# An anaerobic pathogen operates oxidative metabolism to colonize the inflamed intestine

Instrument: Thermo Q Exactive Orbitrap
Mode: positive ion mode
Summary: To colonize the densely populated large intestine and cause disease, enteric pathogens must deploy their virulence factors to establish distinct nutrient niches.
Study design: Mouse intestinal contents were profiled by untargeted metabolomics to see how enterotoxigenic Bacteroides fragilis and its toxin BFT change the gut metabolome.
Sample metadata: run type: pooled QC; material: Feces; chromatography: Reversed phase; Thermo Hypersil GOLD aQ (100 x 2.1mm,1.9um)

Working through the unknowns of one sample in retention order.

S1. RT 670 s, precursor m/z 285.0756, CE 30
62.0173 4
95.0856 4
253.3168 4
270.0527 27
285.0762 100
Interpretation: Tentatively Oroxylin A, COc1c(O)cc2oc(-c3ccccc3)cc(=O)c2c1O or a related isomer (C16H12O5, [M+H]+). Likely class: Flavonoids. Confidence 0.52.
Candidates for C16H12O5 [M+H]+, with the chance of each: Oroxylin A, COc1c(O)cc2oc(-c3ccccc3)cc(=O)c2c1O 0.41 | Negletein, COc1cc2oc(-c3ccccc3)cc(=O)c2c(O)c1O 0.10 | wogonin, COc1c(O)cc(O)c2c(=O)cc(-c3ccccc3)oc12 0.09 | other 0.40
Assigned peaks: m/z 270.0527 C15H10O5+• | m/z 285.0762 C16H13O5+ precursor

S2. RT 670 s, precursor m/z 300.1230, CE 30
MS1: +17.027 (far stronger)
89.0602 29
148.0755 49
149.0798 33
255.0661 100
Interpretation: Best ion formula, uncertain: C17H18NO4+. Confidence 0.83.
Candidates for C17H17NO4 [M+H]+, with the chance of each: Cc1ccc(C=C2Oc3c(ccc(O)c3CN(C)C)C2=O)o1 0.14 | other 0.86
Assigned peaks: m/z 148.0755 C9H10NO+ | m/z 255.0661 C15H11O4+

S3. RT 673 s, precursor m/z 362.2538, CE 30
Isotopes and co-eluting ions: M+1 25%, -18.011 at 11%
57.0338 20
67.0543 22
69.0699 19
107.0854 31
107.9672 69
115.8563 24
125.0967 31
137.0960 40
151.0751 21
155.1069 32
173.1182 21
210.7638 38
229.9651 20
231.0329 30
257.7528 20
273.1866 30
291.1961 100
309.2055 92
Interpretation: Best ion formula, uncertain: C18H36NO6+. Confidence 0.70.
Candidates for C18H32O6 [M+NH4]+, with the chance of each: delta14-10-PhytoF, CCC(O)C=CC1OC(C(O)CCCCCCCC(=O)O)CC1O 0.36 | delta14-9-PhytoF, CCC(O)C=CC(O)C1CC(O)C(CCCCCCCC(=O)O)O1 0.10 | FA 18:2+4O, CCC(O)C1CC(O)C(C=CC(O)CCCCCCCC(=O)O)O1 0.07 | other 0.47
Assigned peaks: m/z 57.0338 C3H5O+ | m/z 67.0543 C5H7+ | m/z 69.0699 C5H9+ | m/z 107.0854 C8H11+ | m/z 125.0967 C8H13O+ | m/z 137.0960 C9H13O+ | m/z 151.0751 C9H11O2+ | m/z 155.1069 C9H15O2+ | m/z 173.1182 C9H17O3+ | m/z 291.1961 C18H27O3+ | m/z 309.2055 C18H29O4+
